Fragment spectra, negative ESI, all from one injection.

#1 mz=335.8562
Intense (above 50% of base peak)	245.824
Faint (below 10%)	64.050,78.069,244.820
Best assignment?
Reads as inorganic or metal-containing ion. Estimated probability 0.65. Retention time: 17.8 min. Energy setting: 21.5.

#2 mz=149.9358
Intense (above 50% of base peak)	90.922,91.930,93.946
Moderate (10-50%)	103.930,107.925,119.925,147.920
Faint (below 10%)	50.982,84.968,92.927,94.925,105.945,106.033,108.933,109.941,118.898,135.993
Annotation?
Reads as inorganic or metal-containing ion. Estimated probability 0.80. Retention time: 17.8 min. Energy setting: 21.5.

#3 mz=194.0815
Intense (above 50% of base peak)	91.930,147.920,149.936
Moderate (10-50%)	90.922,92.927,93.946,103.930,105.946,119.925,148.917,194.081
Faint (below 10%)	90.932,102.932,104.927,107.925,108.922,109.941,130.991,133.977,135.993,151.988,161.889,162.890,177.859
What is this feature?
Reads as inorganic or metal-containing ion. Estimated probability 0.80. The spectrum may be mixed. Retention time: 17.7 min. Energy setting: 21.5.

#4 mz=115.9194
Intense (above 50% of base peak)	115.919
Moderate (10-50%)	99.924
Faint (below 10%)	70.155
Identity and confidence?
Reads as inorganic or metal-containing ion. A better scan would help confirm this. Estimated probability 0.78. Retention time: 17.8 min. Energy setting: 21.5.

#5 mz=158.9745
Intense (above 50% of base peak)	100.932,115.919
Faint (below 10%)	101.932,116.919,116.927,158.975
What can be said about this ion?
Reads as inorganic or metal-containing ion. Estimated probability 0.80. Retention time: 17.8 min. Energy setting: 21.5.

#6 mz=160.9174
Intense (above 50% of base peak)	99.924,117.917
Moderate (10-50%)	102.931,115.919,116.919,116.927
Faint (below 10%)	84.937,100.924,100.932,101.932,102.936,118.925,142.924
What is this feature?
Reads as inorganic or metal-containing ion. Estimated probability 0.80. The spectrum may be mixed. Retention time: 17.8 min. Energy setting: 21.5.

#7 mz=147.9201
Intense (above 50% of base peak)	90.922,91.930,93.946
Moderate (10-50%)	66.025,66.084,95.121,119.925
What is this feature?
Reads as inorganic or metal-containing ion. Estimated probability 0.80. Retention time: 17.7 min. Energy setting: 21.5.

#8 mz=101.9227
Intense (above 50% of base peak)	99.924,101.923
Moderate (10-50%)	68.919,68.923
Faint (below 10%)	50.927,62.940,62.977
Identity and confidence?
Reads as inorganic or metal-containing ion. Estimated probability 0.80. The spectrum may be mixed. Retention time: 17.8 min. Energy setting: 21.5.

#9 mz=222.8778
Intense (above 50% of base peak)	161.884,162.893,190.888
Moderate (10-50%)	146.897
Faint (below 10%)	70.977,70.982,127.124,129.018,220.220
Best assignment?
Reads as inorganic or metal-containing ion. Estimated probability 0.80. Retention time: 17.8 min. Energy setting: 21.5.

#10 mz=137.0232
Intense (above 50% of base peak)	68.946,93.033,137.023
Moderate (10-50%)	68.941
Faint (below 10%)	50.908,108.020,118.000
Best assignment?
Precursor loses CO2 to 93.033. The spectrum may be mixed. Retention time: 17.8 min. Energy setting: 21.5.

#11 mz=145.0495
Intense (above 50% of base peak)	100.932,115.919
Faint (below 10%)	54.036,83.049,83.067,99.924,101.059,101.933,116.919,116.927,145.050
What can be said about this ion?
Reads as inorganic or metal-containing ion. Estimated probability 0.80. The spectrum may be mixed. Retention time: 17.7 min. Energy setting: 21.5.

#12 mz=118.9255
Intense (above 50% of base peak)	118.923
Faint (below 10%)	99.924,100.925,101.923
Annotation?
Reads as inorganic or metal-containing ion. Estimated probability 0.80. Retention time: 17.7 min. Energy setting: 21.5.

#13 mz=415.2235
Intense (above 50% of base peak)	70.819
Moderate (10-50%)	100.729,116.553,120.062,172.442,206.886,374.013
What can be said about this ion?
Best ion formula, uncertain: C23H31N2O5-. Another ion of the same compound would help confirm this. Much of the strong signal is not assigned to this ion. Retention time: 17.9 min. Energy setting: 21.5.

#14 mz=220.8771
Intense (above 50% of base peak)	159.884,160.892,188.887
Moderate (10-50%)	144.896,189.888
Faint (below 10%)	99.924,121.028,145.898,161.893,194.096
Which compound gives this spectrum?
Reads as inorganic or metal-containing ion. Estimated probability 0.80. Retention time: 17.8 min. Energy setting: 21.5.

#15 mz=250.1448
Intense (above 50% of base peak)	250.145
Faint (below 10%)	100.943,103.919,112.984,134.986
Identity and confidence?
Reads as inorganic or metal-containing ion. A better scan would help confirm this. Estimated probability 0.78. Retention time: 17.7 min. Energy setting: 21.5.

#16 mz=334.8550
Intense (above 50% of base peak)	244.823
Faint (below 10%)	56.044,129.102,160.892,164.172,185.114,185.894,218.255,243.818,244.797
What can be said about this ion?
Reads as inorganic or metal-containing ion. A better scan would help confirm this. Estimated probability 0.78. Retention time: 17.8 min. Energy setting: 21.5.

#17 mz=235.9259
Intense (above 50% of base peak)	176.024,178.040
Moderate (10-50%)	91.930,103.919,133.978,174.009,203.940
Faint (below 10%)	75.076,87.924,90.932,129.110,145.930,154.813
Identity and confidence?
Reads as inorganic or metal-containing ion. Estimated probability 0.80. Retention time: 17.9 min. Energy setting: 21.5.

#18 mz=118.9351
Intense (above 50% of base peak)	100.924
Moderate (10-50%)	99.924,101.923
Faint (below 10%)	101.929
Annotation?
Reads as inorganic or metal-containing ion. Estimated probability 0.80. The spectrum may be mixed. Retention time: 17.8 min. Energy setting: 21.5.

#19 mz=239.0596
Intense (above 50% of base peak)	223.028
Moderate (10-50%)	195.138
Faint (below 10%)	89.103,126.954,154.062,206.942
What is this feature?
Candidate ion formulas, none certain: C8H15O6S- 0.16. Retention time: 17.7 min. Energy setting: 21.5.

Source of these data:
Species: Solanum lycopersicum
Mass spectrometer: Thermo Q Exactive Plus Orbitrap
Study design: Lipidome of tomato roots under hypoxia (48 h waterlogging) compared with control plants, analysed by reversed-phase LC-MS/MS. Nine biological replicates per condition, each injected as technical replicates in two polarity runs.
Strain: Moneymaker
Treatment: control (no waterlogging)
Extract: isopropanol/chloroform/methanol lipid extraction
Method: C30 reversed phase, negative mode
Material: roots
Dataset: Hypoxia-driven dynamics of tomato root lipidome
